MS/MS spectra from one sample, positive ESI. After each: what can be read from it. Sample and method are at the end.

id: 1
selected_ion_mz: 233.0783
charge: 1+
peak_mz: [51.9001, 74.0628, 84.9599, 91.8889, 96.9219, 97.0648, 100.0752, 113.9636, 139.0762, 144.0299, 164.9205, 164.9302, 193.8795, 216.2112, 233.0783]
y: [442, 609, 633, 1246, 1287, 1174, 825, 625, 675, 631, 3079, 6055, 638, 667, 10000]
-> Ion formula C11H14NaO4+; adduct and structure open. Another ion of the same compound would help confirm this. Much of the strong signal is not assigned to this ion. tR 3.8 min.

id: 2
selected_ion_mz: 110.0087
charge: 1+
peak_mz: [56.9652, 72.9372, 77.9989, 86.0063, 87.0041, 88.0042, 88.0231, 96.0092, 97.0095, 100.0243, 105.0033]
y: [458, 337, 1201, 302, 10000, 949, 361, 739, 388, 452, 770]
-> Probably not a sample metabolite as such: magnesium adduct ion, MgC3H4NO2+. (p = 0.94). tR 3.8 min.

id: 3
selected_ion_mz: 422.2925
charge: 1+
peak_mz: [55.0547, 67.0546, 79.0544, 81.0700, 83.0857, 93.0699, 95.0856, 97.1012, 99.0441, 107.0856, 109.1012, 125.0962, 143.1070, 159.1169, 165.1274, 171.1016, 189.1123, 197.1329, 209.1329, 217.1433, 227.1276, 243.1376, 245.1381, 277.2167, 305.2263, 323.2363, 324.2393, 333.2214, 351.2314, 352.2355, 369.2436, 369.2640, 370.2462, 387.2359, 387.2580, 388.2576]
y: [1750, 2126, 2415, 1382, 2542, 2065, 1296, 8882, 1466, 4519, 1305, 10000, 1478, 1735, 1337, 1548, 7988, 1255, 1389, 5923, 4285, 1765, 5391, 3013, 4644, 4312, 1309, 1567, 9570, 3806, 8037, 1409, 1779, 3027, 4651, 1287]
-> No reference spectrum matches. Formula: undetermined. Low-mass fragments fit 125.0962 C8H13O+, 107.0856 C8H11+, 97.1012 C7H13+. tR 3.9 min.

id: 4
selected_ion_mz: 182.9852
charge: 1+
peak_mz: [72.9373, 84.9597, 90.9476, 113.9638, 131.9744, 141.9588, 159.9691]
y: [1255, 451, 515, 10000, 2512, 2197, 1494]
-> Likely inorganic or metal-containing ion. (p = 0.80). tR 3.9 min.

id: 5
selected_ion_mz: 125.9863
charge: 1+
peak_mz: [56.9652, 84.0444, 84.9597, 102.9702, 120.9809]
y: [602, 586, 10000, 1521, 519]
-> Probably not a sample metabolite as such: calcium adduct ion, CaC3H4NO2+. (p = 0.65). tR 3.9 min.

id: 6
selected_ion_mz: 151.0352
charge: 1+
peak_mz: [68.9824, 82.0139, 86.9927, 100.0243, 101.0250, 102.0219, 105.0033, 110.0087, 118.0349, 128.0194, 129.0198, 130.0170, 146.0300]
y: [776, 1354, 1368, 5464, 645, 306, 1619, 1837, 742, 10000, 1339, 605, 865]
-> Probably not a sample metabolite as such: magnesium adduct ion, MgC5H7N2O2+. (p = 0.79). tR 3.9 min.

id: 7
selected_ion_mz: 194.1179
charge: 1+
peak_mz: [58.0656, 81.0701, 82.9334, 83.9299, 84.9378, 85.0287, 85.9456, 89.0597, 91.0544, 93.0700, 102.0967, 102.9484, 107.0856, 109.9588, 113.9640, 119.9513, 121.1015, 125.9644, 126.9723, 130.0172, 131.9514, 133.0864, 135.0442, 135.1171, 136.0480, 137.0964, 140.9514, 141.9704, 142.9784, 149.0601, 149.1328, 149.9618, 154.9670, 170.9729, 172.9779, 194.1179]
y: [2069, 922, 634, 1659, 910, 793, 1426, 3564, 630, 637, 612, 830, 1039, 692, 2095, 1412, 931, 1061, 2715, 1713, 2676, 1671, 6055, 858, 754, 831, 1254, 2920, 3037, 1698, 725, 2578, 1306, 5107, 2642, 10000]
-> Ion formula probably C11H16NO2+. A better scan would help confirm this. Much of the strong signal is not assigned to this ion. tR 3.9 min.

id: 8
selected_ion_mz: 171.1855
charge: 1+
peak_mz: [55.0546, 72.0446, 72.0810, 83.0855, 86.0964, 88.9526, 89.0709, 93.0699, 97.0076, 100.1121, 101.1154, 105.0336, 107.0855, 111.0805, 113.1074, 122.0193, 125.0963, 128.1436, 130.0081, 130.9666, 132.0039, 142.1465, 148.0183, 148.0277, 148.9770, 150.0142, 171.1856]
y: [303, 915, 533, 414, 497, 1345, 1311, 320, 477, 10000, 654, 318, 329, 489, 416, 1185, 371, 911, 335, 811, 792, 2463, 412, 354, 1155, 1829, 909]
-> Likely formula C10H22N2 ([M+H]+, ion C10H23N2+). (p = 0.84). tR 3.9 min.

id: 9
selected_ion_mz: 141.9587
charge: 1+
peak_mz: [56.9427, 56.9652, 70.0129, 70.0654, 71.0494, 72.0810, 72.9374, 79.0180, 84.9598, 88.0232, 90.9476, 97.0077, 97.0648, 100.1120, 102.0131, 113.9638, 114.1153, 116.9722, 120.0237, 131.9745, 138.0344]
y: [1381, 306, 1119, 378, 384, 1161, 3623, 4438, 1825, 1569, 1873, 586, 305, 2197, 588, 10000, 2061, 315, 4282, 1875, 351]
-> Probably not a sample metabolite as such: iron adduct ion, FeC3H4NO2+. (p = 0.97). tR 4.0 min.

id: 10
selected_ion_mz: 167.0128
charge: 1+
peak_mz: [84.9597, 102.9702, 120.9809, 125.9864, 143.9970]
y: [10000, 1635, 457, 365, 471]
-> Likely inorganic or metal-containing ion. (p = 0.80). tR 4.0 min.

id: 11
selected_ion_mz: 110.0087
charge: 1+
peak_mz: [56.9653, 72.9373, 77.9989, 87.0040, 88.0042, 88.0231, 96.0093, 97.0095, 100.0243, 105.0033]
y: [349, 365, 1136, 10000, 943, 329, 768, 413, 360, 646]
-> Probably not a sample metabolite as such: magnesium adduct ion, MgC3H4NO2+. (p = 0.94). tR 4.0 min.

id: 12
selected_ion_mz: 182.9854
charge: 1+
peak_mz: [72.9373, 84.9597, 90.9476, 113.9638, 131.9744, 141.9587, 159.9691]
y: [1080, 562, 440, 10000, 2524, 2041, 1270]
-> Likely inorganic or metal-containing ion. (p = 0.80). tR 4.1 min.

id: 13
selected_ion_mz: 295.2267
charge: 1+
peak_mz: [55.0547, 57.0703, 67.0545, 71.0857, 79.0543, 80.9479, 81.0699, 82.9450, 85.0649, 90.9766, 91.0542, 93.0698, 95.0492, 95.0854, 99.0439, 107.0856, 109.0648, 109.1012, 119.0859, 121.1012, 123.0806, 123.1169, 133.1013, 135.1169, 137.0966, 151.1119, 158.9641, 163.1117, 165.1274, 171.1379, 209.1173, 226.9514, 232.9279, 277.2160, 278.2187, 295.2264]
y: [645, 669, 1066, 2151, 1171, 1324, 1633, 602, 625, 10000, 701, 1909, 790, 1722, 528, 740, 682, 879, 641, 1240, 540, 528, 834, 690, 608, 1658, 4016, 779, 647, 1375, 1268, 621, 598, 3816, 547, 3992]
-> Likely formula C18H30O3 ([M+H]+, ion C18H31O3+). (p = 0.81). tR 4.1 min.

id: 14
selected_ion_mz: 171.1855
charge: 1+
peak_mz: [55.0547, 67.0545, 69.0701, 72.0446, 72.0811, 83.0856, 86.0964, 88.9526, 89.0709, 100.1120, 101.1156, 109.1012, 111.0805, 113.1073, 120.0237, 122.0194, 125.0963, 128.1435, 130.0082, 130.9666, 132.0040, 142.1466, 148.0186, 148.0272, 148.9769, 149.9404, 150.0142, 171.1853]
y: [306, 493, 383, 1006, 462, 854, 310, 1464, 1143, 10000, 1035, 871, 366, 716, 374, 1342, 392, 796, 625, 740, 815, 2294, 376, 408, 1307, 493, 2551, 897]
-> Likely formula C10H22N2 ([M+H]+, ion C10H23N2+). (p = 0.84). tR 4.1 min.

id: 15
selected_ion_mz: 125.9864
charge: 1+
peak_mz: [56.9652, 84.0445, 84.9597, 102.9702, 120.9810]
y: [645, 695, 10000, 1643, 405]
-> Probably not a sample metabolite as such: calcium adduct ion, CaC3H4NO2+. (p = 0.65). tR 4.1 min.

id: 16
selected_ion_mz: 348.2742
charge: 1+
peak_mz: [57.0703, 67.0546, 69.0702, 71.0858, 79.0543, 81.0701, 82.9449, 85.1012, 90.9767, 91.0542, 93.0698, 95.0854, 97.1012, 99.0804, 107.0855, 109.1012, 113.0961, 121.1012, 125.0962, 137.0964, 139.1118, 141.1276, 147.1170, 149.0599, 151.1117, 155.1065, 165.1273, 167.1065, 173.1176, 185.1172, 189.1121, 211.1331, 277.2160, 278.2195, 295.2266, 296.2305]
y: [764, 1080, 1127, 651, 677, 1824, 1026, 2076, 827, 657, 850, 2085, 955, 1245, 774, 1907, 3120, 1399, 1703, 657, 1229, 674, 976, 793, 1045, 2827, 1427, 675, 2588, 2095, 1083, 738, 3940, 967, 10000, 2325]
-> A weak lead: FA 18:1;O3, C18H34O5, [M+NH4]+. (p = 0.56). tR 4.1 min.

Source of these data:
Organism: Homo sapiens
Mass spectrometer: Q Exactive
Clinical group: schizophrenia
Method: positive mode, Q Exactive
Material: stool
Project: Schizophrenia and aging study
Keywords: Metabolomics, Stool, LC/MS
